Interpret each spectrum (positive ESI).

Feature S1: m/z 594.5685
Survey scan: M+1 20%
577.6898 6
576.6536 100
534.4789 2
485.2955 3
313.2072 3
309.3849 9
Likely inorganic or metal-containing ion. Elutes at 6299 s. Energy setting: 35.

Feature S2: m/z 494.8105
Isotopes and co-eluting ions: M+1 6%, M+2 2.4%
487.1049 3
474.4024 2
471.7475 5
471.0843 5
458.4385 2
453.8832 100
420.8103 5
Likely inorganic or metal-containing ion. Elutes at 6310 s. Energy setting: 35.

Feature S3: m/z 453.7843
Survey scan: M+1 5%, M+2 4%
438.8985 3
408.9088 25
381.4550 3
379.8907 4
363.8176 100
Likely inorganic or metal-containing ion. A better scan would help confirm this. Elutes at 6322 s. Energy setting: 35.

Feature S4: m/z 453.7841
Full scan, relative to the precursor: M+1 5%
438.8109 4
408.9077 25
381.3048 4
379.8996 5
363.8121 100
Likely inorganic or metal-containing ion. A better scan would help confirm this. Elutes at 6324 s. Energy setting: 35.

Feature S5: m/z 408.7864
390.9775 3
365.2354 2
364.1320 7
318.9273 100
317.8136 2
Likely inorganic or metal-containing ion. Elutes at 6325 s. Energy setting: 35.

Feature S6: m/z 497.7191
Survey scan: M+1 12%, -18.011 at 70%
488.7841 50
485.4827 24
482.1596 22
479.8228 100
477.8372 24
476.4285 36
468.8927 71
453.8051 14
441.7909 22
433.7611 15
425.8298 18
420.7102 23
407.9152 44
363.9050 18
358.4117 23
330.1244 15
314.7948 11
Likely inorganic or metal-containing ion. Elutes at 6328 s. Energy setting: 35.

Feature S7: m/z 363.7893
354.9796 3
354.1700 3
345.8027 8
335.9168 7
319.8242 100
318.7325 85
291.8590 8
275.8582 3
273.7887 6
Likely inorganic or metal-containing ion. Elutes at 6332 s. Energy setting: 35.

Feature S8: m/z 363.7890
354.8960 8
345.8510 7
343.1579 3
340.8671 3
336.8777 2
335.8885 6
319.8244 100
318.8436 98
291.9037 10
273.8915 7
Likely inorganic or metal-containing ion. Elutes at 6334 s. Energy setting: 35.

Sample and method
Listed for the study as a whole: Petroselinum crispum, blank sample
Instrument: LTQ-FT (Thermo Fisher Scientific)
This injection: treatment: cultivation shelf grown, 34S labeled; tissue: root; organism: Petroselinum crispum
Study: LC-MS analysis of parsley
Accession: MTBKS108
